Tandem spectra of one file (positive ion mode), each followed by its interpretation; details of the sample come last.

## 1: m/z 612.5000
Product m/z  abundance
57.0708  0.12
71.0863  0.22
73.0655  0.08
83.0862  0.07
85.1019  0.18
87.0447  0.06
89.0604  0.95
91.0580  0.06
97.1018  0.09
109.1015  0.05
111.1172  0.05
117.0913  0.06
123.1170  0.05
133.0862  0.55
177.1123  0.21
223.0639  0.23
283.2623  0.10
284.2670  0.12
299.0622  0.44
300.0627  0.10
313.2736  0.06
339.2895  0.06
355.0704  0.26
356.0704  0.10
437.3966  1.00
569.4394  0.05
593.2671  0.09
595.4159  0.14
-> Ion formula probably C39H66NO4+. This scan alone may not settle the call. tR 21.6 min.

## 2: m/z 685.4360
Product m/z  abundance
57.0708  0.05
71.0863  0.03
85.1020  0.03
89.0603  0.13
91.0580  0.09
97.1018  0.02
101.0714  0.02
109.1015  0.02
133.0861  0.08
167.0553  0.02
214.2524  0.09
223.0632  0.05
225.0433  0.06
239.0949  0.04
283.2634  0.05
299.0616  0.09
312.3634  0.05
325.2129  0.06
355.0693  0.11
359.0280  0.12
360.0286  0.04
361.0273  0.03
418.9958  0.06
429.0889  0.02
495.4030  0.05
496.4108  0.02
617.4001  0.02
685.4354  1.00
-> Composition C42H63NaO4P+; not identified further. This ion alone may not settle the call. tR 21.6 min.

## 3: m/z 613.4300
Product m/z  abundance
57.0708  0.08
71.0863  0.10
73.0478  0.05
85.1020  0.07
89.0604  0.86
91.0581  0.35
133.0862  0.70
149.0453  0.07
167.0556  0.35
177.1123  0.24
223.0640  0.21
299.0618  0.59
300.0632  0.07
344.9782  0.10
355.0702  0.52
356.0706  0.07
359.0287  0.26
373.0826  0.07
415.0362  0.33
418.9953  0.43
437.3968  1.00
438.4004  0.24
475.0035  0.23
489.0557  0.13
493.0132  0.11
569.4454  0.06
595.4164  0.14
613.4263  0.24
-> By mass alone: 89.0604 C4H9O2+, 85.1020 C6H13+, 71.0863 C5H11+, 57.0708 C4H9+. Commonly read as 89.0604 (polyethylene glycol unit), though other structures fit. tR 21.6 min.

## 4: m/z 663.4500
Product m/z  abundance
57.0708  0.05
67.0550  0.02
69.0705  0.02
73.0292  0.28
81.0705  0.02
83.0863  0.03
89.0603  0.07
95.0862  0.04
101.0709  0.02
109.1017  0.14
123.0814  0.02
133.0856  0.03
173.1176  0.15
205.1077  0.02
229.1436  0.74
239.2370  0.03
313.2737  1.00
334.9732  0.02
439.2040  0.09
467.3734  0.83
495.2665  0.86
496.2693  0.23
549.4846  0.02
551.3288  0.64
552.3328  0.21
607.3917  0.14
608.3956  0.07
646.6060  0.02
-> C42H64O4P+; most likely C42H63O4P as [M+H]+. No structure assigned. tR 21.6 min.

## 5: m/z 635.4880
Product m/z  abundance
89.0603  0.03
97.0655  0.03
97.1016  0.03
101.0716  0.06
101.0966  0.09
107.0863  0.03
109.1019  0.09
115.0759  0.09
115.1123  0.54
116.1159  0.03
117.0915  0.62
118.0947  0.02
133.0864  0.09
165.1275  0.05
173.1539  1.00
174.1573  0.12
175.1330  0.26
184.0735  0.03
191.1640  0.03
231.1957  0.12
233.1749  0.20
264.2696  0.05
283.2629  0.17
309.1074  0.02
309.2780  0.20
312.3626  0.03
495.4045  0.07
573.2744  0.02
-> By mass alone: 117.0915 C6H13O2+, 115.1123 C7H15O+, 115.0759 C6H11O2+, 109.1019 C8H13+, 101.0966 C6H13O+, 101.0716 C4H9N2O+. tR 21.7 min.

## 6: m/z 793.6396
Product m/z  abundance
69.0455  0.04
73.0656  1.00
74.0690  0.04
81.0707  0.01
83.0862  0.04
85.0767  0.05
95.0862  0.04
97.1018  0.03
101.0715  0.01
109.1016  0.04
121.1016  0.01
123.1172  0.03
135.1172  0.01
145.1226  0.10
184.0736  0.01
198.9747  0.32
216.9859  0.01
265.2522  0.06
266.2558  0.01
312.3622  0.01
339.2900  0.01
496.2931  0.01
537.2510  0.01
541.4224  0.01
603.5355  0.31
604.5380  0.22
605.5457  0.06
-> By mass alone: 85.0767 C4H9N2+, 73.0656 C4H9O+. tR 21.7 min.

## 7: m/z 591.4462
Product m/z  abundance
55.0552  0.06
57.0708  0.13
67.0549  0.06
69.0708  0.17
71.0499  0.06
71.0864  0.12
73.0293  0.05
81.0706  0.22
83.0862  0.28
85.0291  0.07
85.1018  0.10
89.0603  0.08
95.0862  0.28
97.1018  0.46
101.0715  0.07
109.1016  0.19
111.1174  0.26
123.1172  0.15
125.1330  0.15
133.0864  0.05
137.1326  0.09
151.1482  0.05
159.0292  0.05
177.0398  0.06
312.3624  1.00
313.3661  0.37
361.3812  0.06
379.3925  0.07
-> By mass alone: 137.1326 C10H17+, 125.1330 C9H17+, 123.1172 C9H15+, 111.1174 C8H15+, 109.1016 C8H13+, 101.0715 C4H9N2O+, 97.1018 C7H13+, 95.0862 C7H11+, 89.0603 C4H9O2+, 85.1018 C6H13+, 85.0291 C4H5O2+, 83.0862 C6H11+, 81.0706 C6H9+, 73.0293 C3H5O2+, 71.0864 C5H11+, 71.0499 C4H7O+, 69.0708 C5H9+, 67.0549 C5H7+, 57.0708 C4H9+, 55.0552 C4H7+. tR 21.7 min.

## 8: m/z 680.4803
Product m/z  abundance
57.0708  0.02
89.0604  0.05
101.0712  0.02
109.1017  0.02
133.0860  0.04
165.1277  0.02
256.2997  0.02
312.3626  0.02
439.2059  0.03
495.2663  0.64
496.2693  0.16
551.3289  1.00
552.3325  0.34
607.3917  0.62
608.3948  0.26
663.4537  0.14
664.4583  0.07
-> [M+NH4]+ of C42H63O4P, probably Tris(2,4-di-tert-butylphenyl)phosphate, CC(C)(C)c1ccc(OP(=O)(Oc2ccc(C(C)(C)C)cc2C(C)(C)C)Oc2ccc(C(C)(C)C)cc2C(C)(C)C)c(C(C)(C)C)c1. tR 21.8 min.
Annotated peaks: 495.2663 C30H40O4P+ (C12H27N lost); 551.3289 C34H48O4P+ (C8H19N lost); 607.3917 C38H56O4P+ (C4H11N lost); 663.4537 C42H64O4P+ (NH3 lost)
Ranked candidates for C42H63O4P [M+NH4]+: Tris(2,4-di-tert-butylphenyl)phosphate, CC(C)(C)c1ccc(OP(=O)(Oc2ccc(C(C)(C)C)cc2C(C)(C)C)Oc2ccc(C(C)(C)C)cc2C(C)(C)C)c(C(C)(C)C)c1 (0.79); none of these (0.21)

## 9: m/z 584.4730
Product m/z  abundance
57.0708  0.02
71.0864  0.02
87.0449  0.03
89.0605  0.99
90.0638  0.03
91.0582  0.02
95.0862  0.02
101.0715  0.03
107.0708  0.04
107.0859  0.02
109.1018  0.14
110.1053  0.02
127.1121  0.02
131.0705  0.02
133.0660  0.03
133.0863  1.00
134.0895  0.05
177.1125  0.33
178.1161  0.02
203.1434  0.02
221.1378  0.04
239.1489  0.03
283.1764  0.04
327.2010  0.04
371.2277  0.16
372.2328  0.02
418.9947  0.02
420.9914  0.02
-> C30H66NO9+; most likely C30H62O9 as [M+NH4]+. No structure assigned. tR 21.8 min.
Annotated peaks: 89.0605 C4H9O2+; 107.0708 C4H11O3+; 109.1018 C8H13+; 133.0863 C6H13O3+; 177.1125 C8H17O4+; 371.2277 C16H35O9+
Ranked candidates for C30H62O9 [M+NH4]+: CCCCCCCCCCCCCCOCCOCCOCCOCCOCCOCCOCCOCCO (0.57); none of these (0.43)

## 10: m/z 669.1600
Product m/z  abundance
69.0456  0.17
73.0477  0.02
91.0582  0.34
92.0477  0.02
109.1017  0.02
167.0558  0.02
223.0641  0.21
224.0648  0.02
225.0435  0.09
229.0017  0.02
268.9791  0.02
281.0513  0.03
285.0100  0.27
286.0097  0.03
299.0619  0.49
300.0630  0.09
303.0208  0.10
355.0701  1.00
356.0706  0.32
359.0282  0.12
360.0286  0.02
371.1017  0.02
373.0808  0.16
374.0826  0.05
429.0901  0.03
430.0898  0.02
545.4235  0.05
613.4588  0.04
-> Reads as siloxane background ion. tR 21.8 min.

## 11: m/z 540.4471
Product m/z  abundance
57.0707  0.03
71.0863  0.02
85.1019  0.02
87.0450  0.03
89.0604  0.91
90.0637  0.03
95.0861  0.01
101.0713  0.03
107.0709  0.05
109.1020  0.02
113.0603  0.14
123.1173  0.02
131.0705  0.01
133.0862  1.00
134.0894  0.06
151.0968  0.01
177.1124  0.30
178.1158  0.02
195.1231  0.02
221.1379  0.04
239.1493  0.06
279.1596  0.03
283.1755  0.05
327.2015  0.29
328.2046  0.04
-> [M+NH4]+ of C28H58O8; a weak lead is CCCCCCCCCCCCCCOCCOCCOCCOCCOCCOCCOCCO or something close to it. tR 21.8 min.
Annotated peaks: 107.0709 C4H11O3+; 113.0603 C6H9O2+; 239.1493 C10H23O6+; 283.1755 C12H27O7+; 327.2015 C14H31O8+
Ranked candidates for C28H58O8 [M+NH4]+: CCCCCCCCCCCCCCOCCOCCOCCOCCOCCOCCOCCO (0.59); none of these (0.41)

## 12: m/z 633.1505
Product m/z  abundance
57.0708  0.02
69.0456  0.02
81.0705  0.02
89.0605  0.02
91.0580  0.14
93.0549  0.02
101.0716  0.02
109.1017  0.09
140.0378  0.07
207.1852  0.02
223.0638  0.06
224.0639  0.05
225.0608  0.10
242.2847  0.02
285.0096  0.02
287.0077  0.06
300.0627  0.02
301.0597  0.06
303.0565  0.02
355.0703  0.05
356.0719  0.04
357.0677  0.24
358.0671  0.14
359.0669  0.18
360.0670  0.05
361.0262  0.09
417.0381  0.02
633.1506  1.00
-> By mass alone: 109.1017 C8H13+, 101.0716 C4H9N2O+, 93.0549 C3H9O3+, 89.0605 C4H9O2+, 81.0705 C6H9+, 69.0456 C3H5N2+, 57.0708 C4H9+. tR 21.8 min.

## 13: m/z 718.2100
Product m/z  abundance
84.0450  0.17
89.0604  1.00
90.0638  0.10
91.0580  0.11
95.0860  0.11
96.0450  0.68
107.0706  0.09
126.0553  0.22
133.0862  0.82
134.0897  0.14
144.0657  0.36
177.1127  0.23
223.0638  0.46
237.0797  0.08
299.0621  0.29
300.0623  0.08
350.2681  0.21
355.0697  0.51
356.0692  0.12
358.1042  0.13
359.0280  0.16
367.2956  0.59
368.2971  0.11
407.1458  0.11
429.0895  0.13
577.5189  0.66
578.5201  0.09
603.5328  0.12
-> By mass alone: 144.0657 C6H10NO3+, 107.0706 C4H11O3+, 96.0450 C5H6NO+, 95.0860 C7H11+, 89.0604 C4H9O2+, 84.0450 C4H6NO+. Commonly read as 89.0604 (polyethylene glycol unit), 84.0450 (glutamate or glutamine fragment), though other structures fit. tR 21.8 min.

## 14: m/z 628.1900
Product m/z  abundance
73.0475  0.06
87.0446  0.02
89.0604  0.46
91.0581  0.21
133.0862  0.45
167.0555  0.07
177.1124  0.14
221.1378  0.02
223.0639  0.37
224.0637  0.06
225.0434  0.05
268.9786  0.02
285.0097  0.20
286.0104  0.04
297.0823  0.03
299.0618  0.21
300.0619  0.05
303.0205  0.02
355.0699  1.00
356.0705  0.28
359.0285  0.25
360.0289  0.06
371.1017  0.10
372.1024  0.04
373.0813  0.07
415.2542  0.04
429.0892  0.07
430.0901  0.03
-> Reads as siloxane background ion. tR 21.8 min.

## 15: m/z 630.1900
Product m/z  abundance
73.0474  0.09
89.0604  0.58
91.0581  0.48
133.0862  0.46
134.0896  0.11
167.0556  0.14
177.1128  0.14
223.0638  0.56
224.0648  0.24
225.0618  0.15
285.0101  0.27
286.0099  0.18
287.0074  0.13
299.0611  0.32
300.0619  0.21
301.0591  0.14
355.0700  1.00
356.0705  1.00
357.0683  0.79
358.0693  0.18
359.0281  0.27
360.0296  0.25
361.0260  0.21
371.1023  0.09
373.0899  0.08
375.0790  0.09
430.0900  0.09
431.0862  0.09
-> By mass alone: 89.0604 C4H9O2+. Commonly read as 89.0604 (polyethylene glycol unit), though other structures fit. tR 21.8 min.

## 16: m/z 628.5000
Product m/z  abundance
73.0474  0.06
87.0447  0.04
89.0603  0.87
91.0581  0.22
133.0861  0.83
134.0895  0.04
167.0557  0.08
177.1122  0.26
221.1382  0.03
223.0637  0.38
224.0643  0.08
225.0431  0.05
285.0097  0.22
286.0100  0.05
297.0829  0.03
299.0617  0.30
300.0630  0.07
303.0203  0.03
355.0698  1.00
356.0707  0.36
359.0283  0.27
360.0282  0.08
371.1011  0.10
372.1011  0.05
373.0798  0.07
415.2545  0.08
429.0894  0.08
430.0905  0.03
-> Reads as siloxane background ion. tR 21.9 min.

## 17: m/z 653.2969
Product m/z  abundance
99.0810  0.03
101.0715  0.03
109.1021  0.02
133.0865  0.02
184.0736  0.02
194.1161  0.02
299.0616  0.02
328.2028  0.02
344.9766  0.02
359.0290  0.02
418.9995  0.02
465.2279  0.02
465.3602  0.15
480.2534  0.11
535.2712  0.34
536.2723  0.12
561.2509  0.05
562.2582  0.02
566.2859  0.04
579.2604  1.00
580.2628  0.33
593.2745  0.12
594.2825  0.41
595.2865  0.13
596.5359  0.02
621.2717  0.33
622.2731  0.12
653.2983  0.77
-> C37H41N4O7+; most likely C37H40N4O7 as [M+H]+. No structure assigned. tR 21.9 min.

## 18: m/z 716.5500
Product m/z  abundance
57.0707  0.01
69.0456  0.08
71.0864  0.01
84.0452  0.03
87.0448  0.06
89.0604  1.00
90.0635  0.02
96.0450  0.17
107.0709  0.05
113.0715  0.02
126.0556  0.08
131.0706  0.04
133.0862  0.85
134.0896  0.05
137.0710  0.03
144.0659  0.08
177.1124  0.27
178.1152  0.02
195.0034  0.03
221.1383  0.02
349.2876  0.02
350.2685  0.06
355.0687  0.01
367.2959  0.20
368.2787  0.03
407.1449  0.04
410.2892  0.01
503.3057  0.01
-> C36H78NO12+; most likely C36H74O12 as [M+NH4]+. No structure assigned. tR 21.9 min.
Annotated peaks: 87.0448 C4H7O2+; 89.0604 C4H9O2+; 107.0709 C4H11O3+; 133.0862 C6H13O3+; 177.1124 C8H17O4+
Ranked candidates for C36H74O12 [M+NH4]+: CCCCCCCCCCCCCCOCCOCCOCCOCCOCCOCCOCCOCCOCCOCCOCCO (0.46); none of these (0.54)

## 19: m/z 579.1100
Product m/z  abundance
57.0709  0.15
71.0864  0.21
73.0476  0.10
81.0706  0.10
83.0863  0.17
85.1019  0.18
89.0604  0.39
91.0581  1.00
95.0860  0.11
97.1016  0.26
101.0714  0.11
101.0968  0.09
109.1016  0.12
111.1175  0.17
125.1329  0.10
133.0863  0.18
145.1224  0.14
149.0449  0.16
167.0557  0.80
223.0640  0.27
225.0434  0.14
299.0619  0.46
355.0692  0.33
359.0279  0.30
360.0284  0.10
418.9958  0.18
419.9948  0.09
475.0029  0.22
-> By mass alone: 125.1329 C9H17+, 111.1175 C8H15+, 109.1016 C8H13+, 101.0968 C6H13O+, 101.0714 C4H9N2O+, 97.1016 C7H13+, 95.0860 C7H11+, 89.0604 C4H9O2+, 85.1019 C6H13+, 83.0863 C6H11+, 81.0706 C6H9+, 71.0864 C5H11+, 57.0709 C4H9+. Commonly read as 89.0604 (polyethylene glycol unit), though other structures fit. tR 22.0 min.

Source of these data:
Organism or sample type: Nostoc punctiforme
Instrument: Q Exactive
Preparation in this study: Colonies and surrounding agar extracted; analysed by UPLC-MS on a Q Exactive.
Genotype: wild type
Extract: colony and surrounding agar
Strain: ATCC 29133 (PCC 73102)
Project: Nostoc punctiforme ATCC 29133
